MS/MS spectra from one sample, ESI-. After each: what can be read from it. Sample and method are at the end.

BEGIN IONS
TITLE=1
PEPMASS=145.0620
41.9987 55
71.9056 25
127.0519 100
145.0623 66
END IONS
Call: Likely formula C5H10N2O3 ([M-H]-, ion C5H9N2O3-). Elutes at 10.0 min. Collision energy 77.
Possible structures for C5H10N2O3 [M-H]- (probability): Glutamine, NC(=O)CCC(N)C(=O)O 0.13; other 0.87
Fragment ions: 41.9987 CNO-; 127.0519 C5H7N2O2-; 145.0623 C5H9N2O3- (precursor)

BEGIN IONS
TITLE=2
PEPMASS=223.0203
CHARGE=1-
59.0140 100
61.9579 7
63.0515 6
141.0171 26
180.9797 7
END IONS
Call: Reads as salt cluster ion (C6H9O6Na2-). Elutes at 9.8 min. Collision energy 77.

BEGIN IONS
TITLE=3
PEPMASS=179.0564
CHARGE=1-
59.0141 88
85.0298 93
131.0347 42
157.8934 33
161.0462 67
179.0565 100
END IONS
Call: Likely formula C6H12O6 ([M-H]-, ion C6H11O6-). Elutes at 9.9 min. Collision energy 77.
Possible structures for C6H12O6 [M-H]- (probability): 3-deoxy-arabino-hexonic acid, O=C(O)C(O)CC(O)C(O)CO 0.17; myo-Inositol, OC1C(O)C(O)C(O)C(O)C1O 0.05; other 0.78
Fragment ions: 59.0141 C2H3O2-; 85.0298 C4H5O2-; 131.0347 C5H7O4-; 161.0462 C6H9O5-; 179.0565 C6H11O6- (precursor)

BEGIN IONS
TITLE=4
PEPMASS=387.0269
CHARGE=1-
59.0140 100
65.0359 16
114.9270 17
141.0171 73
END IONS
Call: Reads as salt cluster ion (C10H15O10Na4-). A better scan would help confirm this. Elutes at 9.8 min. Collision energy 77.

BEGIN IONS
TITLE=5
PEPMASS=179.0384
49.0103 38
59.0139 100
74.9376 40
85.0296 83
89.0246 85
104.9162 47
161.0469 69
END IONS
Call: Best ion formula, uncertain: C6H11O4S-. A better scan would help confirm this. The spectrum may be mixed. Elutes at 10.0 min. Collision energy 77.
Fragment ions: 59.0139 C2H3O2-; 85.0296 C4H5O2-; 89.0246 C3H5O3-

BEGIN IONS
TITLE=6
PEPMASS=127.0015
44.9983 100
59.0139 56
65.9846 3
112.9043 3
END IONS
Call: Reads as salt cluster ion (C3H4O4Na-). A better scan would help confirm this. Elutes at 10.0 min. Collision energy 77.

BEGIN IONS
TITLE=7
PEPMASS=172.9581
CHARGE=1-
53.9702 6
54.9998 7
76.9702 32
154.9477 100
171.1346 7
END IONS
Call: Composition C2H5O5S2-; not identified further. A better scan would help confirm this. Elutes at 9.9 min. Collision energy 77.
Fragment ions: 76.9702 CHO2S-; 154.9477 C2H3O4S2-

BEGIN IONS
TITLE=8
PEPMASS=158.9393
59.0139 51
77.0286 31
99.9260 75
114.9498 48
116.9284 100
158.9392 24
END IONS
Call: Reads as inorganic or metal-containing ion. Elutes at 9.9 min. Collision energy 77.

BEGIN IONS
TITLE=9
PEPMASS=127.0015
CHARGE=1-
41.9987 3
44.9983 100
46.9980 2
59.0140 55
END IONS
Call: Reads as salt cluster ion (C3H4O4Na-). Elutes at 9.9 min. Collision energy 77.

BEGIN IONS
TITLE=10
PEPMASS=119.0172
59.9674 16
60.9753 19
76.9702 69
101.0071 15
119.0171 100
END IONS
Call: Best ion formula, uncertain: C4H7O2S-. Class: Sulfonyls. Elutes at 9.9 min. Collision energy 77.
Fragment ions: 60.9753 CHOS-; 76.9702 CHO2S-; 101.0071 C4H5OS-; 119.0171 C4H7O2S- (precursor)

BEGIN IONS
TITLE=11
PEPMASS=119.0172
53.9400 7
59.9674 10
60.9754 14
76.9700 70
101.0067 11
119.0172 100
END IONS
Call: Best ion formula, uncertain: C4H7O2S-. Class: Sulfonyls. The spectrum may be mixed. Elutes at 10.0 min. Collision energy 77.
Fragment ions: 60.9754 CHOS-; 76.9700 CHO2S-; 101.0067 C4H5OS-; 119.0172 C4H7O2S- (precursor)

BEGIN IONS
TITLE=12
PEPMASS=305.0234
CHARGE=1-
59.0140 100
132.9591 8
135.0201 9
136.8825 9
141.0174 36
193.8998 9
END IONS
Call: Reads as salt cluster ion (C8H12O8Na3-). A better scan would help confirm this. Elutes at 9.8 min. Collision energy 77.

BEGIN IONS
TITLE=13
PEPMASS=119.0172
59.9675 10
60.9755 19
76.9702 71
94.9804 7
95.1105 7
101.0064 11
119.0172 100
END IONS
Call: Best ion formula, uncertain: C4H7O2S-. Class: Sulfonyls. The spectrum may be mixed. Elutes at 9.8 min. Collision energy 77.
Fragment ions: 60.9755 CHOS-; 76.9702 CHO2S-; 101.0064 C4H5OS-; 119.0172 C4H7O2S- (precursor)

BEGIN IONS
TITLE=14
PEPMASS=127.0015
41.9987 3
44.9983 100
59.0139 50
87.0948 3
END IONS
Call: Reads as salt cluster ion (C3H4O4Na-). Elutes at 9.9 min. Collision energy 77.

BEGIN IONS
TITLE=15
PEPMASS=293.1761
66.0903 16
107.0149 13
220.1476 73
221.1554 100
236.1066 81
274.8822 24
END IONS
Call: Ranked ion formulas (unconfirmed): C17H25O4- (score 0.86, explains 69%). Elutes at 10.0 min. Collision energy 77.

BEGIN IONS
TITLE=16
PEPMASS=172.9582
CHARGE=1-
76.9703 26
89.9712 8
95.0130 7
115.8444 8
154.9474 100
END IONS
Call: Reads as inorganic or metal-containing ion. Elutes at 9.9 min. Collision energy 77.

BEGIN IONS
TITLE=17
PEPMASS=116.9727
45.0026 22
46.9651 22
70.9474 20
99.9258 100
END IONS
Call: Reads as inorganic or metal-containing ion. Elutes at 9.9 min. Collision energy 77.

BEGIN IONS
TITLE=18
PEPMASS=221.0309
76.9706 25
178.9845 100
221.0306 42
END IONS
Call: Reads as inorganic or metal-containing ion. Elutes at 9.8 min. Collision energy 77.

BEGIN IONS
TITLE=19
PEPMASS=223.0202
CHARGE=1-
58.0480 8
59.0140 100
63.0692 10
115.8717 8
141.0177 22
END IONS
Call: Reads as salt cluster ion (C6H9O6Na2-). Elutes at 9.9 min. Collision energy 77.

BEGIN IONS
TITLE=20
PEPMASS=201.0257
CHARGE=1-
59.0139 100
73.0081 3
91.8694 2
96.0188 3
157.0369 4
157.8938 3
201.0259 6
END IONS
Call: Ranked ion formulas (unconfirmed): C5H13O4S2- (score 0.19, explains 54%). Elutes at 9.8 min. Collision energy 77.

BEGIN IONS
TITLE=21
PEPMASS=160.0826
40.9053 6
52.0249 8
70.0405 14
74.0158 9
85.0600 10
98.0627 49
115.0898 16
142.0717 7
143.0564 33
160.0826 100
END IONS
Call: Mass differences fit NH3 to 143.0564, H2O to 142.0717. Elutes at 9.9 min. Collision energy 77.

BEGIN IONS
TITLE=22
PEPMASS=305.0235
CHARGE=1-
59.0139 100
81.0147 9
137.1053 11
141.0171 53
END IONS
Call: Reads as salt cluster ion (C8H12O8Na3-). A better scan would help confirm this. Elutes at 9.9 min. Collision energy 77.

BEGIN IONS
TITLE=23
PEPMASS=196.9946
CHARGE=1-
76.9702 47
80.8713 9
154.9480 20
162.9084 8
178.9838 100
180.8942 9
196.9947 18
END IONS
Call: Reads as inorganic or metal-containing ion. Elutes at 9.8 min. Collision energy 77.

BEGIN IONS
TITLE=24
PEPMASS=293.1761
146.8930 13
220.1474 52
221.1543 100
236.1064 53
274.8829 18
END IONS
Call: Ranked ion formulas (unconfirmed): C17H25O4- (score 0.88, explains 76%). Elutes at 9.8 min. Collision energy 77.

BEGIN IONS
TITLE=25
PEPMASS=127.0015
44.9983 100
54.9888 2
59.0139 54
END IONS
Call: Reads as salt cluster ion (C3H4O4Na-). A better scan would help confirm this. Elutes at 9.8 min. Collision energy 77.

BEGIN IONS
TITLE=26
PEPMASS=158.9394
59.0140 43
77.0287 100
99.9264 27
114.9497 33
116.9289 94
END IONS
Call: Reads as inorganic or metal-containing ion. The spectrum may be mixed. Elutes at 9.9 min. Collision energy 77.

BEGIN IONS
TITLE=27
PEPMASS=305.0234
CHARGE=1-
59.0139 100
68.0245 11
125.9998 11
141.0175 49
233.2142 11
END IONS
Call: Reads as salt cluster ion (C8H12O8Na3-). A better scan would help confirm this. Elutes at 10.0 min. Collision energy 77.

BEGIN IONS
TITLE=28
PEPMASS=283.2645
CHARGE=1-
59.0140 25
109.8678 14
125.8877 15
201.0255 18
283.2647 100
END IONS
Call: Likely formula C18H36O2 ([M-H]-, ion C18H35O2-). Elutes at 9.9 min. Collision energy 77.

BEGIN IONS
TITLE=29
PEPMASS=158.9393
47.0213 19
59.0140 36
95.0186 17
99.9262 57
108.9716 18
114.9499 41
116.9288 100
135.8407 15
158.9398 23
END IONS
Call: Reads as inorganic or metal-containing ion. Elutes at 10.0 min. Collision energy 77.

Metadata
Sample origin: Escherichia coli
Mass spectrometer: Thermo Orbitrap Exploris 240
Preparation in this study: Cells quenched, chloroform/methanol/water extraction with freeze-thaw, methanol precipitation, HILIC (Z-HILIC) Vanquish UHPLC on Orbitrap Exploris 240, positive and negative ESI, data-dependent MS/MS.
Time: 2 h
Treatment: untreated growth control
Strain: clinical isolate
Material: bacterial cell pellet
Data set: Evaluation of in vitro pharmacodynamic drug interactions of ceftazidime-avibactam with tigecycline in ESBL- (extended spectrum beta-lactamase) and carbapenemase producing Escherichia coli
